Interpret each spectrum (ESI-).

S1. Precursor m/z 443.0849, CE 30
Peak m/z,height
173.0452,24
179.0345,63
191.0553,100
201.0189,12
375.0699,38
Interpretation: Tentative formulas, best first: C19H15N4O9- 0.50. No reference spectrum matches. Retention 3.3 min.

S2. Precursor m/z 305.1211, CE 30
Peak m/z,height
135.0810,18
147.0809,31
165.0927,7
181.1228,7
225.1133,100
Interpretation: Fragments with one fitting formula: 147.0809 C10H11O-, 135.0810 C9H11O-. Formula: undetermined. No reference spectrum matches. The spectrum may be mixed. Retention 3.5 min.

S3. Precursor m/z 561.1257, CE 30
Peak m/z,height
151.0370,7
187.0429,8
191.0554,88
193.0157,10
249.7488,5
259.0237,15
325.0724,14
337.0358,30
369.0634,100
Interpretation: Fragments: 325.0724 C18H13O6-, 259.0237 C13H7O6-, 191.0554 C7H11O6-. Composition C26H25O14-; not identified further. Retention 3.7 min.

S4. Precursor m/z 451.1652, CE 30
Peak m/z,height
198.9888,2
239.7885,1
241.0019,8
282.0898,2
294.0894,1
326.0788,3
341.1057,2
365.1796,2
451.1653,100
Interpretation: C19H31O10S-; most likely C19H32O10S as [M-H]-. No structure assigned. This scan alone may not settle the call. The spectrum may be mixed. Retention 4.0 min.

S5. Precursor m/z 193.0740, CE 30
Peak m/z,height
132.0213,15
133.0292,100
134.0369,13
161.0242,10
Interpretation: Tentative formulas, best first: C8H9N4O2- 0.19. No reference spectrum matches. The spectrum may be mixed. Retention 4.0 min.

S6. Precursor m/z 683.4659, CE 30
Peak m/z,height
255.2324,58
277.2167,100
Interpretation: Assigned ions: 277.2167 C18H29O2-, 255.2324 C16H31O2-. C38H68O8P-; most likely C38H69O8P as [M-H]-. No structure assigned. Likely class: Glycerophospholipids. Retention 5.9 min.
Structure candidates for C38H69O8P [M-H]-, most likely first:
10% CCCCCC=CCC=CCC=CCCCCC(=O)OC(COC(=O)CCCCCCCCCCCCCCC)COP(=O)(O)OC (in silico)
7% CCC=CCC=CCC=CCCCCCCCC(=O)OCC(COP(=O)(O)OC)OC(=O)CCCCCCCCCCCCCCC (in silico)
83% something else

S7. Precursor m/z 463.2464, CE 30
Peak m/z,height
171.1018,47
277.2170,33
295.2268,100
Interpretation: Best ion formula, uncertain: C22H37O10-. The selected precursor is its M+2 isotope peak. Retention 6.0 min.

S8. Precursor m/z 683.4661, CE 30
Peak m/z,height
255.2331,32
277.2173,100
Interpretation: C38H68O8P-; most likely C38H69O8P as [M-H]-. No structure assigned. Likely class: Glycerophospholipids. Retention 6.1 min.
Structure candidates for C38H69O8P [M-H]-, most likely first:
28% CCC=CCC=CCC=CCCCCCCCC(=O)OC(COC(=O)CCCCCCCCCCCCCCC)COP(=O)(O)OC
4% CCC=CCC=CCC=CCCCCCCCC(=O)OCC(COP(=O)(O)OC)OC(=O)CCCCCCCCCCCCCCC (in silico)
68% something else

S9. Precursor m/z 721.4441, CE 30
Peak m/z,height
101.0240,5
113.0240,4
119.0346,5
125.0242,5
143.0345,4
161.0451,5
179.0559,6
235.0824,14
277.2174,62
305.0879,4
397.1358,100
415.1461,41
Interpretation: Fragments with one fitting formula: 125.0242 C6H5O3-, 101.0240 C4H5O3-. Formula: undetermined. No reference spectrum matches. The spectrum may be mixed. Retention 6.2 min.

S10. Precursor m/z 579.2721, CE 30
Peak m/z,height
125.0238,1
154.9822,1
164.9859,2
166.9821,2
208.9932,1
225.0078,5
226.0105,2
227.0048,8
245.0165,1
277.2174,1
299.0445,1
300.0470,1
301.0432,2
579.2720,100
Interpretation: Tentative formulas, best first: C24H45N4O8P2- 0.45. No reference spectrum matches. Retention 6.4 min.

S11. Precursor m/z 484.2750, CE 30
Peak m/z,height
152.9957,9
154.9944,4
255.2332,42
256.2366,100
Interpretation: Composition C22H44O9P-; not identified further. The selected precursor is its M+1 isotope peak. Retention 7.2 min.

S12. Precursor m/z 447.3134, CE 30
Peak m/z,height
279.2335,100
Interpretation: Tentative formulas, best first: C27H43O5- 0.41. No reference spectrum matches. The spectrum may be mixed. Retention 7.3 min.

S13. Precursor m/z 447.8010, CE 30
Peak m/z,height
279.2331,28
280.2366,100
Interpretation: Reads as multiply charged ion. This ion alone may not settle the call. The spectrum may be mixed. Retention 7.4 min.

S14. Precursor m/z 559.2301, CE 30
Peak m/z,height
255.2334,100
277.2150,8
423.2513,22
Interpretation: C24H39F3O9P-; most likely C22H39O7P as [M+CF3COO]-. No structure assigned. Likely class: Glycerophospholipids. This ion alone may not settle the call. Retention 7.8 min.

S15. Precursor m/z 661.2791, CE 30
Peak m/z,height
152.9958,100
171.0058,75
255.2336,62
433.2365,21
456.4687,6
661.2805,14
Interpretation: Tentative formulas, best first: C34H46O11P- 0.80. If right, neutral C34H47O11P, [M-H]-. Assuming C34H46O11P-: main product ions: 255.2336 C16H31O2-, 171.0058 C3H8O6P-, 152.9958 C3H6O5P-. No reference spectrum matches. Retention 7.8 min.

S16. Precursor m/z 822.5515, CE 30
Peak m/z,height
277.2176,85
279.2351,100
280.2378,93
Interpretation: Best ion formula, uncertain: C43H81ClNO11-. This ion alone may not settle the call. Retention 8.9 min.

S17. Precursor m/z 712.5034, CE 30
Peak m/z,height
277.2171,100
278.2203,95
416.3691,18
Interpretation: Best ion formula, uncertain: C40H72O8P-. The selected precursor is its M+1 isotope peak. Retention 9.1 min.

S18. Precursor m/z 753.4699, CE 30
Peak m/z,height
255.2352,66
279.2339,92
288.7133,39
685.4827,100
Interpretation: Best ion formula, uncertain: C39H71NaO10P-. This ion alone may not settle the call. Retention 9.2 min.

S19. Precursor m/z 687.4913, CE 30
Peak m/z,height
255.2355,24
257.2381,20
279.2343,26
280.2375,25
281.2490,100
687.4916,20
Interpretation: [M-H]- of C38H71O8P; probably CCCCCC=CCC=CCCCCCCCC(=O)OC(COC(=O)CCCCCCCCCCCCCCC)COP(=O)(O)OC or a near isomer. Likely class: Glycerophospholipids. The selected precursor is its M+2 isotope peak. Retention 9.3 min.

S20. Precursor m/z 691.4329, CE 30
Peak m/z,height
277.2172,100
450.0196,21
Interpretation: A weak lead: PA 34:3, C37H67O8P, [M+Na-2H]-. This ion alone may not settle the call. Retention 9.8 min.

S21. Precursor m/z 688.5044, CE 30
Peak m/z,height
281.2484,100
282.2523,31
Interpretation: Best ion formula, uncertain: C38H72O8P-. The selected precursor is its M+1 isotope peak. Retention 9.9 min.

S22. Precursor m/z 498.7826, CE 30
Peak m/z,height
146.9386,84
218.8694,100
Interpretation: Reads as inorganic or metal-containing ion. This scan alone may not settle the call. Retention 11.7 min.

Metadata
Organism or sample type: Ipomoea batatas
Mass spectrometer: Shimadzu LCMS-9030
Material: leaves
Extract: 80% methanol
Method: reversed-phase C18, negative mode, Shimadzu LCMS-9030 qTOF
Strain: Atacama
Sample: sample source: leaves Biological Replication; number: 4
Dataset: Metabolomic profiles of sweet potato (Ipomoea batatas) cultivars: Insights into biochemical differences
